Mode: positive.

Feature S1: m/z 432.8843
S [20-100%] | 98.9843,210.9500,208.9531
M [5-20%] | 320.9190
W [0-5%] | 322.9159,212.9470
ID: Reads as inorganic or metal-containing ion. (p = 0.80). Observed at 7 s.

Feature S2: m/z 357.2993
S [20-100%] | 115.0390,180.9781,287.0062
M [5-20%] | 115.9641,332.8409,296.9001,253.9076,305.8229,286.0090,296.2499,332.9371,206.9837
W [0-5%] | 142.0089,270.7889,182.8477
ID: Ion formula C21H41O4+; adduct and structure open. A better scan would help confirm this. Observed at 8 s.

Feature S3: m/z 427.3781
S [20-100%] | 111.0440 [C6H7O2+],129.0546 [C6H9O3+],101.0597 [C5H9O2+]
M [5-20%] | 269.2092
W [0-5%] | 147.0655 [C6H11O4+],404.7006,380.3492,231.1112,404.2318,197.1928
ID: C26H51O4+; most likely C26H50O4 as [M+H]+. No structure assigned. Likely class: Fatty Acyls. (p = 0.99). Observed at 14 s.
Chance of each structure for C26H50O4 [M+H]+: bis(8-methylnonyl) hexanedioate, CC(C)CCCCCCCOC(=O)CCCCC(=O)OCCCCCCCC(C)C (21%); didecyl hexanedioate, CCCCCCCCCCOC(=O)CCCCC(=O)OCCCCCCCCCC (8%); bis(5-methyl-2-propan-2-ylhexyl) hexanedioate, CC(C)CCC(COC(=O)CCCCC(=O)OCC(CCC(C)C)C(C)C)C(C)C (3%); other (68%)

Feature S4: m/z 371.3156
S [20-100%] | 111.0440 [C6H7O2+],129.0546 [C6H9O3+],101.0597 [C5H9O2+],285.0088
M [5-20%] | 147.0648 [C6H11O4+],355.0692,195.0347,268.2636,348.7535,266.9989
W [0-5%] | 361.2697,190.0721,223.7721,307.0242
ID: C22H43O4+; most likely C22H42O4 as [M+H]+. No structure assigned. Likely class: Fatty Acyls. (p = 0.99). Observed at 16 s.
Chance of each structure for C22H42O4 [M+H]+: Di(2-ethylhexyl) adipate, CCCCC(CC)COC(=O)CCCCC(=O)OCC(CC)CCCC (30%); Dioctyl adipate, CCCCCCCCOC(=O)CCCCC(=O)OCCCCCCCC (7%); other (63%)

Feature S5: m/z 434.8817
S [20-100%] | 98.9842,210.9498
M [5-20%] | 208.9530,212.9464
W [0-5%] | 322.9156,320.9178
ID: Reads as inorganic or metal-containing ion. (p = 0.80). Observed at 26 s.

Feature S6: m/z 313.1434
S [20-100%] | 115.9641,111.0441 [C6H7O2+],129.0545 [C6H9O3+],183.1011 [C10H15O3+],271.1655,101.0592 [C5H9O2+],95.0853 [C7H11+]
M [5-20%] | 91.0544 [C7H7+],237.7498,210.8642,99.0601,290.0461
ID: Tentative composition C19H21O4+. (p = 0.80). Observed at 46 s.

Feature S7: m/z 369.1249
S [20-100%] | 369.1244 [precursor],327.0774 [C18H16O4P+ loss of C3H6]
W [0-5%] | 149.0443,295.1484
ID: Tentatively 2-Isopropylphenyl diphenyl phosphate, CC(C)c1ccccc1OP(=O)(Oc1ccccc1)Oc1ccccc1 (C21H21O4P, [M+H]+). (p = 0.67). Observed at 52 s.
Chance of each structure for C21H21O4P [M+H]+: 2-Isopropylphenyl diphenyl phosphate, CC(C)c1ccccc1OP(=O)(Oc1ccccc1)Oc1ccccc1 (67%); diphenyl (4-propan-2-ylphenyl) phosphate, CC(C)c1ccc(OP(=O)(Oc2ccccc2)Oc2ccccc2)cc1 (8%); diphenyl (3-propan-2-ylphenyl) phosphate, CC(C)c1cccc(OP(=O)(Oc2ccccc2)Oc2ccccc2)c1 (3%); other (22%)

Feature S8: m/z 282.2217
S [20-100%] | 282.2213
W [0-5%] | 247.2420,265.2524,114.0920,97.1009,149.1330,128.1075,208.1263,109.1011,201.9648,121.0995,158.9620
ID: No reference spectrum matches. No formula scored well. By mass alone: 149.1330 C11H17+, 109.1011 C8H13+, 97.1009 C7H13+. Observed at 62 s.

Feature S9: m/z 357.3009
S [20-100%] | 115.0389 [C5H7O3+],115.9640
M [5-20%] | 133.0488 [C5H9O4+],296.9447,340.3848,353.4273
W [0-5%] | 257.8170,90.0178
ID: C21H41O4+; most likely C21H40O4 as [M+H]+. No structure assigned. Likely class: Fatty Acyls. A better scan would help confirm this. (p = 0.91). Observed at 70 s.

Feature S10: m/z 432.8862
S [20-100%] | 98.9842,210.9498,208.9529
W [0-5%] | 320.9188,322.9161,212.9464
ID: Reads as inorganic or metal-containing ion. (p = 0.80). Observed at 76 s.

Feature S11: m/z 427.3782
S [20-100%] | 111.0441 [C6H7O2+],129.0546 [C6H9O3+],101.0597 [C5H9O2+]
M [5-20%] | 147.0657 [C6H11O4+]
W [0-5%] | 269.2113 [C16H29O3+],145.0478,308.3716,103.8996,106.8968,188.1152,243.7227,413.0814
ID: C26H51O4+; most likely C26H50O4 as [M+H]+. No structure assigned. Likely class: Fatty Acyls. (p = 0.99). Observed at 78 s.
Chance of each structure for C26H50O4 [M+H]+: bis(8-methylnonyl) hexanedioate, CC(C)CCCCCCCOC(=O)CCCCC(=O)OCCCCCCCC(C)C (21%); didecyl hexanedioate, CCCCCCCCCCOC(=O)CCCCC(=O)OCCCCCCCCCC (8%); bis(5-methyl-2-propan-2-ylhexyl) hexanedioate, CC(C)CCC(COC(=O)CCCCC(=O)OCC(CCC(C)C)C(C)C)C(C)C (3%); other (68%)

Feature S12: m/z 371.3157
S [20-100%] | 111.0440 [C6H7O2+],129.0546 [C6H9O3+],101.0597 [C5H9O2+]
M [5-20%] | 147.0649 [C6H11O4+],195.0353,285.0089,348.7556,268.2622,329.0799,296.2048
W [0-5%] | 173.1055,173.2162,250.0939,250.0619,162.9797,241.0984,167.0579,353.2113
ID: [M+H]+ of C22H42O4, probably Di(2-ethylhexyl) adipate, CCCCC(CC)COC(=O)CCCCC(=O)OCC(CC)CCCC. Likely class: Fatty Acyls. A better scan would help confirm this. (p = 0.70). Observed at 80 s.
Chance of each structure for C22H42O4 [M+H]+: Di(2-ethylhexyl) adipate, CCCCC(CC)COC(=O)CCCCC(=O)OCC(CC)CCCC (70%); Dioctyl adipate, CCCCCCCCOC(=O)CCCCC(=O)OCCCCCCCC (6%); other (24%)

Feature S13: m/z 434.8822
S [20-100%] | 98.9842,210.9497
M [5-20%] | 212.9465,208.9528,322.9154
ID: Reads as inorganic or metal-containing ion. (p = 0.80). Observed at 92 s.

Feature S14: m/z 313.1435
S [20-100%] | 111.0441 [C6H7O2+],115.9641,129.0546 [C6H9O3+],271.1665,183.1008 [C10H15O3+],101.0597 [C5H9O2+]
M [5-20%] | 91.0544 [C7H7+],230.1392,109.1019 [C8H13+],297.7549
ID: Tentative composition C19H21O4+. (p = 0.80). Observed at 111 s.

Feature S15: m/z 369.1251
S [20-100%] | 369.1245 [precursor],327.0776 [C18H16O4P+ loss of C3H6]
W [0-5%] | 281.0515,106.8988,182.0925
ID: [M+H]+ of C21H21O4P; probably 2-Isopropylphenyl diphenyl phosphate, CC(C)c1ccccc1OP(=O)(Oc1ccccc1)Oc1ccccc1 or a near isomer. (p = 0.72). Observed at 117 s.
Chance of each structure for C21H21O4P [M+H]+: 2-Isopropylphenyl diphenyl phosphate, CC(C)c1ccccc1OP(=O)(Oc1ccccc1)Oc1ccccc1 (17%); other (83%)

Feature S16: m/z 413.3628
S [20-100%] | 111.0440 [C6H7O2+],301.1411,129.0543 [C6H9O3+],101.0598 [C5H9O2+],115.9638,189.0154
M [5-20%] | 171.0039,315.0720,199.2120,117.9690,232.9699,198.8017,244.3089,263.1930,311.8759,93.0122,198.8159
ID: C25H49O4+; most likely C25H48O4 as [M+H]+. No structure assigned. (p = 0.82). Observed at 119 s.

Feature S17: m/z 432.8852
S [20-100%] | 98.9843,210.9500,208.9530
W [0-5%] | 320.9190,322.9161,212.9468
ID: Reads as inorganic or metal-containing ion. (p = 0.80). Observed at 140 s.

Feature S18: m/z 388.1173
S [20-100%] | 313.1081 [C13H19N3O4S+•],259.0519 [C10H13NO5S+•],344.1313
M [5-20%] | 370.0849,179.0037 [C8H5NO2S+•],210.0439 [C6H12NO5S+],295.0395 [C12H11N2O5S+ loss of C3H11NO2],269.0773 [C11H13N2O6+],184.0020
W [0-5%] | 326.1085,285.0553,162.0134,155.9969,291.0534,166.0284
ID: Tentatively O=C(O)CNC(=O)C(CS)NC(=O)CCC(NCc1ccco1)C(=O)O or a related isomer (C15H21N3O7S, [M+H]+). A better scan would help confirm this. (p = 0.67). Observed at 151 s.
Chance of each structure for C15H21N3O7S [M+H]+: O=C(O)CNC(=O)C(CS)NC(=O)CCC(NCc1ccco1)C(=O)O (67%); other (33%)

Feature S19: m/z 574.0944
S [20-100%] | 136.0618 [C5H6N5+]
M [5-20%] | 348.0701,428.0367 [C10H16N5O10P2+],97.0285 [C5H5O2+]
W [0-5%] | 232.0826
ID: C16H26N5O14P2+; most likely C16H25N5O14P2 as [M+H]+. No structure assigned. Likely class: Purine nucleotides. (p = 1.00). Observed at 152 s.
Chance of each structure for C16H25N5O14P2 [M+H]+: CC1OC(OP(=O)(O)OP(=O)(O)OCC2OC(n3cnc4c(N)ncnc43)C(O)C2O)C(O)C(O)C1O (17%); CC(OP(=O)(OCC1OC(n2cnc3c(N)ncnc32)C(O)C1O)OP(=O)(O)O)C(O)C(O)C(O)C=O (4%); other (79%)

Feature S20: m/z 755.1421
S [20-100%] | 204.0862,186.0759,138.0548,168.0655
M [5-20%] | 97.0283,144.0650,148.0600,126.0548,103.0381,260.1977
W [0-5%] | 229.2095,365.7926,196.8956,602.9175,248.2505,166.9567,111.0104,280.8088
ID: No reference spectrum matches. No formula scored well. By mass alone: 168.0655 C8H10NO3+, 144.0650 C6H10NO3+, 138.0548 C7H8NO2+, 126.0548 C6H8NO2+, 97.0283 C5H5O2+. Observed at 156 s.

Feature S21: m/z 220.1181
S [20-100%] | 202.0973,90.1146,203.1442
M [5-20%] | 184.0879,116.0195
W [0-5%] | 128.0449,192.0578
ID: Tentative composition C9H18NO5+. Much of the strong signal is not assigned to this ion. Observed at 157 s.

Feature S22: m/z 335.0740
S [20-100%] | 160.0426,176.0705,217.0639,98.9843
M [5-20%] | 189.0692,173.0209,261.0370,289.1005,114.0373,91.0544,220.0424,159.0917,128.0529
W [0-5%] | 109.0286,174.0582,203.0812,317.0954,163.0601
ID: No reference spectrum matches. No formula scored well. Precursor loses C6H10O5 to 173.0209. By mass alone: 91.0544 C7H7+. Observed at 159 s.

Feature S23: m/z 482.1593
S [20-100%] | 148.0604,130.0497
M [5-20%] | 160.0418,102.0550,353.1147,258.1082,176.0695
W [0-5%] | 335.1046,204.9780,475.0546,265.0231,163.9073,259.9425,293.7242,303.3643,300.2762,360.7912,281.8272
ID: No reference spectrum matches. No formula scored well. By mass alone: 130.0497 C5H8NO3+, 102.0550 C4H8NO2+. Observed at 160 s.

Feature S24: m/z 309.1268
S [20-100%] | 174.0582 [C7H12NO2S+],309.1267 [precursor],128.0529 [C6H10NS+],263.1212 [C14H19N2OS+ loss of CH2O2]
M [5-20%] | 177.1021 [C10H13N2O+],136.0757 [C8H10NO+]
W [0-5%] | 146.0634 [C6H12NOS+],100.0395,155.1179,292.1003
ID: [M+H]+ of C15H20N2O3S, probably benzylpenilloic acid, CC1(C)SC(CNC(=O)Cc2ccccc2)NC1C(=O)O. Likely class: Carboxylic acids and derivatives. (p = 0.78). Observed at 164 s.
Chance of each structure for C15H20N2O3S [M+H]+: benzylpenilloic acid, CC1(C)SC(CNC(=O)Cc2ccccc2)NC1C(=O)O (78%); other (22%)

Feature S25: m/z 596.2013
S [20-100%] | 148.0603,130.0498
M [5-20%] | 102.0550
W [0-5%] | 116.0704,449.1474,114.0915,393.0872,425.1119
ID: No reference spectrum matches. No formula scored well. By mass alone: 130.0498 C5H8NO3+, 102.0550 C4H8NO2+. Observed at 165 s.

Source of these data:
Organism: Homo sapiens
MS platform: LTQ Orbitrap Velos
Run details: treatment: mock infection; extract: MPLEx chloroform/methanol, organic phase (lipids); material: cultured lung cells, lipid extract; strain: Calu-3; method: lipidomics LC-MS/MS, positive mode, C18 column, LTQ Orbitrap Velos; time: 36 h
Project: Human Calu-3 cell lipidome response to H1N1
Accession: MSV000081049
